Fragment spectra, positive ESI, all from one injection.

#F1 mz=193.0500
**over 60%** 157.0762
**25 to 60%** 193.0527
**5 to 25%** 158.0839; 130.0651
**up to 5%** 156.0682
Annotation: C10H10ClN2+; most likely C10H9ClN2 as [M+H]+. No structure assigned. (p = 0.86). RT = 2.8 min.
Annotated peaks: 193.0527 = precursor | 158.0839 = C10H10N2+• | 157.0762 = C10H9N2+ | 130.0651 = C9H8N+

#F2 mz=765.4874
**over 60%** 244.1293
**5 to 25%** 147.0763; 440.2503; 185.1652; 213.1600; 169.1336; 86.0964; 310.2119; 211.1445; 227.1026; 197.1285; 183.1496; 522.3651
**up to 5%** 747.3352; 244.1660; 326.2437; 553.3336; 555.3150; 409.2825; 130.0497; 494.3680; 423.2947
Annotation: C37H65N8O9+; most likely C37H64N8O9 as [M+H]+. No structure assigned. (p = 0.75). RT = 2.8 min.
Annotated peaks: 440.2503 = C20H34N5O6+ | 310.2119 = C16H28N3O3+ | 244.1293 = C10H18N3O4+ | 227.1026 = C10H15N2O4+ | 213.1600 = C11H21N2O2+ | 211.1445 = C11H19N2O2+ | 197.1285 = C10H17N2O2+ | 185.1652 = C10H21N2O+ | 183.1496 = C10H19N2O+ | 169.1336 = C9H17N2O+ | 147.0763 = C5H11N2O3+ | 86.0964 = C5H12N+

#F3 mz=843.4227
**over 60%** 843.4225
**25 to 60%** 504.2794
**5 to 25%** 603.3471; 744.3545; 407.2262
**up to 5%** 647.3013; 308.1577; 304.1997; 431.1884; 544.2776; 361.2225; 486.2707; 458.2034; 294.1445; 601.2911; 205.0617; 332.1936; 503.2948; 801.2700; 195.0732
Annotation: Best ion formula, uncertain: C38H60N8NaO12+. (p = 0.58). RT = 2.8 min.
Chance of each structure for C38H60N8O12 [M+Na]+: CC(C)CC(NC(=O)C(NC(=O)C1CCCN1C(=O)C(CCC(=O)O)NC(=O)C1CCC(=O)N1)C(C)C)C(=O)NCC(=O)N1CCCC1C(=O)NC(C(=O)O)C(C)C (in silico) (0.10) | not listed (0.90)
Annotated peaks: 843.4225 = precursor | 304.1997 = C15H27N3NaO2+

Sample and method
The study covers: Pseudomonas, Bacillus
Acquired on: Q Exactive
Time: 96 hours
Medium: LB
Dataset: Pseud Bac timecourse
Accession: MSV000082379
